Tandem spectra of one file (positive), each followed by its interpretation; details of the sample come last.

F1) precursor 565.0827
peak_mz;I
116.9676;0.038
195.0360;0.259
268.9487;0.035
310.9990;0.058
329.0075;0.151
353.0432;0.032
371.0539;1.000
Ranked ion formulas (unconfirmed): C27H22N2O8PS+ 0.12. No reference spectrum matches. tR 8.9 min.

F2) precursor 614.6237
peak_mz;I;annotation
264.2695;0.930;C18H34N+
268.2959;0.074;
268.3181;0.037;
281.0143;0.050;
295.0284;0.032;
563.3422;0.036;
597.3824;0.069;
614.6244;1.000;precursor
Best ion formula, uncertain: C42H80NO+. A better scan would help confirm this. tR 8.9 min.

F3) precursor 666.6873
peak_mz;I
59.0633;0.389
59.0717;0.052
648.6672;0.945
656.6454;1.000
Likely inorganic or metal-containing ion. tR 8.9 min.

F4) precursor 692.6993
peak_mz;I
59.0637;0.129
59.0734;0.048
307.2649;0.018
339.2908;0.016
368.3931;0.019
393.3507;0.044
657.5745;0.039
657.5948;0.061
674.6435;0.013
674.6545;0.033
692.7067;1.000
Likely inorganic or metal-containing ion. A better scan would help confirm this. tR 9.0 min.

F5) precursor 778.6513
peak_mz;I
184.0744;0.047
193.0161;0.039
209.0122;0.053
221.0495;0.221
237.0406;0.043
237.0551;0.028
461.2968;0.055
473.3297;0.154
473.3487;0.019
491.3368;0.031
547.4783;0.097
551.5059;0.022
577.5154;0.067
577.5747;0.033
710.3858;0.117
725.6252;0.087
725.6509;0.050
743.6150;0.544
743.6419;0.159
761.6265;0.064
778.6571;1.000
Losses from the precursor: NH3 to 761.6265, H2O + NH3 to 743.6150. Formula: undetermined. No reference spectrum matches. tR 9.0 min.

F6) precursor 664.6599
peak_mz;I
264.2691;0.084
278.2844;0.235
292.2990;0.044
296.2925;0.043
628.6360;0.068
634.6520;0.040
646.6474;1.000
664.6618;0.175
Composition C43H86NO3+; not identified further. A better scan would help confirm this. tR 9.1 min.

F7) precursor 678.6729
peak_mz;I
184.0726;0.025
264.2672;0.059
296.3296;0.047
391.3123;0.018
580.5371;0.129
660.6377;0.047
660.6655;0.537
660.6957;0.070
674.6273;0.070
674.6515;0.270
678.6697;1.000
Likely inorganic or metal-containing ion. tR 9.1 min.

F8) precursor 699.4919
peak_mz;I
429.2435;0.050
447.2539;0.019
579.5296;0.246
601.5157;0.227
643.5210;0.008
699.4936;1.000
Best ion formula, uncertain: C37H73NaO8P+. This ion alone may not settle the call. tR 9.1 min.

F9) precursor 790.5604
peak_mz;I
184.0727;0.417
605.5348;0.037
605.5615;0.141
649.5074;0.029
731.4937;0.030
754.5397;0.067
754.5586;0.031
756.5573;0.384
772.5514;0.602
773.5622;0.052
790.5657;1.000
Losses from the precursor: H2O to 772.5514, 2 H2O to 754.5397. Formula: undetermined. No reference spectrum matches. tR 9.1 min.

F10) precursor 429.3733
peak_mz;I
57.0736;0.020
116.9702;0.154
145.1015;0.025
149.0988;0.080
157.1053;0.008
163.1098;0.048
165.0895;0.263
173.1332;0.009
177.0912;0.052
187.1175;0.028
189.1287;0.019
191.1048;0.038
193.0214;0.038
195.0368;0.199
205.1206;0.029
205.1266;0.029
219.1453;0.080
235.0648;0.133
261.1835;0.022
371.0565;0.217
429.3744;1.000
Composition C29H49O2+; not identified further. A better scan would help confirm this. tR 9.1 min.

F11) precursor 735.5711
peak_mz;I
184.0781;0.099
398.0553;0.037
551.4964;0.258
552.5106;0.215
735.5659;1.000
Best ion formula, uncertain: C49H76NaO3+. This ion alone may not settle the call. tR 9.2 min.

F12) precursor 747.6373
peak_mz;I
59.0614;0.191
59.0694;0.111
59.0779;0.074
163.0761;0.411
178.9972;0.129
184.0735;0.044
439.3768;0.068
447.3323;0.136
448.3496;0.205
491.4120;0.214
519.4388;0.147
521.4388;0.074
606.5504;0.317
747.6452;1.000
Ranked ion formulas (unconfirmed): C42H88N2O6P+ 0.22. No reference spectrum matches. tR 9.2 min.

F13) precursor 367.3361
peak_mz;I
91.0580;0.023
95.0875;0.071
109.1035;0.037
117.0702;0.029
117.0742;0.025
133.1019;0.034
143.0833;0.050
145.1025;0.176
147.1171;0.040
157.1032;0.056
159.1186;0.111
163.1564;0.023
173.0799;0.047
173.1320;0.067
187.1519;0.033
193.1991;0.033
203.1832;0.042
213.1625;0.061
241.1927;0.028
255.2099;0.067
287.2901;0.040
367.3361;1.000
Composition C27H43+; not identified further. tR 9.3 min.

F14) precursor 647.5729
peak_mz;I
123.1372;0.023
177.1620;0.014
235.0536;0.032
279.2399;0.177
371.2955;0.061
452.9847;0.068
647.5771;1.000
Best ion formula, uncertain: C45H75O2+. A better scan would help confirm this. tR 9.3 min.

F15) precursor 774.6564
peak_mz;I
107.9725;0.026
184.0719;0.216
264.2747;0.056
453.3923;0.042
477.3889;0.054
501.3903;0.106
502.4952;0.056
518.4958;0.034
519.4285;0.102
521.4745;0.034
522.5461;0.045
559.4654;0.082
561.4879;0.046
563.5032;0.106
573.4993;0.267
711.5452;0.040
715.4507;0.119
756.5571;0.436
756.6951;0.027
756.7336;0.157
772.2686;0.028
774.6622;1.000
Best ion formula, uncertain: C44H90N2O6P+. What was isolated is the M+1 isotope of that ion. tR 9.4 min.

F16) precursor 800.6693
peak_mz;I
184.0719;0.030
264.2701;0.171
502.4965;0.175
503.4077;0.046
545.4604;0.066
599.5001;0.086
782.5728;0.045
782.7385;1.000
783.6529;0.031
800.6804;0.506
Best ion formula, uncertain: C50H88NO6+. What was isolated is the M+2 isotope of that ion. tR 9.4 min.

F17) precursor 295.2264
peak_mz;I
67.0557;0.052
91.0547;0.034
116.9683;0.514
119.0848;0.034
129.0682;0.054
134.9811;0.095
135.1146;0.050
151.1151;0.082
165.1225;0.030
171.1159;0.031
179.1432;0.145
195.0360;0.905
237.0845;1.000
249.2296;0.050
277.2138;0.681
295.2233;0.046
Best ion formula, uncertain: C18H31O3+. This ion alone may not settle the call. Some main peaks are unassigned, so the spectrum may be mixed. tR 9.4 min.

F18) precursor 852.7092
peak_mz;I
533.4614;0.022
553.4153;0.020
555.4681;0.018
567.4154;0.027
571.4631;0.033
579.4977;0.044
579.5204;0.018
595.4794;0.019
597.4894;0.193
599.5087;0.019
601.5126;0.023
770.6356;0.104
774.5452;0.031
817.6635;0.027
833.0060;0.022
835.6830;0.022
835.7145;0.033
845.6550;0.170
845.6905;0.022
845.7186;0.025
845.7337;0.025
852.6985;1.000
Best ion formula, uncertain: C54H94NO6+. tR 9.6 min.

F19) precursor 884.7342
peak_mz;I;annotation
549.4869;0.085;C35H65O4+
573.4869;0.178;C37H65O4+
575.5024;0.698;C37H67O4+
577.5183;0.079;C37H69O4+
611.4662;0.035;C39H63O5+
867.7044;0.134;
884.7356;1.000;precursor
Best ion formula, uncertain: C55H98NO7+. tR 9.6 min.

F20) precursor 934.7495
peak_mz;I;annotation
293.2257;0.028;C22H29+
339.2836;0.036;
575.5236;0.021;
589.4674;0.024;
589.4990;0.047;C41H65O2+
599.4955;0.048;
601.5081;0.067;C38H67NO4+•
605.5464;0.021;
605.5603;0.027;
621.5296;0.033;
623.5035;0.604;C41H67O4+
625.5275;0.107;
637.4628;0.033;
649.5162;0.033;
661.4811;0.039;C43H65O5+
857.7059;0.019;
898.7539;0.020;
917.7235;0.249;C59H97O7+ (loss of NH3)
934.7516;1.000;precursor
Ion C59H100NO7+, likely [M+NH4]+ of C59H96O7; structure open. Class: Glycerolipids. tR 9.6 min.

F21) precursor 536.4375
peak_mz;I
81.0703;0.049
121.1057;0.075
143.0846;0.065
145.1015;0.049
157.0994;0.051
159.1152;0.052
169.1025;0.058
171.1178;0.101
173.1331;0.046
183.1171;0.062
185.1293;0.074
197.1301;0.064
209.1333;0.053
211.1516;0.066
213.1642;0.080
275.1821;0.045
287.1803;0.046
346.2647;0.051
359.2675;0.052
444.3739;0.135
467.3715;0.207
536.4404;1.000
Low-mass fragments fit 173.1331 C13H17+, 171.1178 C13H15+, 145.1015 C11H13+, 81.0703 C6H9+. Formula: undetermined. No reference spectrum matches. tR 9.6 min.

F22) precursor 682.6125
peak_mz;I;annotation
201.1644;0.030;
233.2230;0.054;
279.2297;0.048;
297.2393;0.037;
339.2881;0.053;
369.3527;1.000;C27H45+
369.3777;0.133;
665.6013;0.184;
682.6181;0.251;precursor
[M+NH4]+ of CE 18:2;O, C45H76O3. A better scan would help confirm this. tR 9.6 min.

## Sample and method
Species: Homo sapiens
Study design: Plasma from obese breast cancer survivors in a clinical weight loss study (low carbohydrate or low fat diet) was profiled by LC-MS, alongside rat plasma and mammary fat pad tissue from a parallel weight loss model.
Sample metadata: material: plasma; method: QTOF positive mode
Data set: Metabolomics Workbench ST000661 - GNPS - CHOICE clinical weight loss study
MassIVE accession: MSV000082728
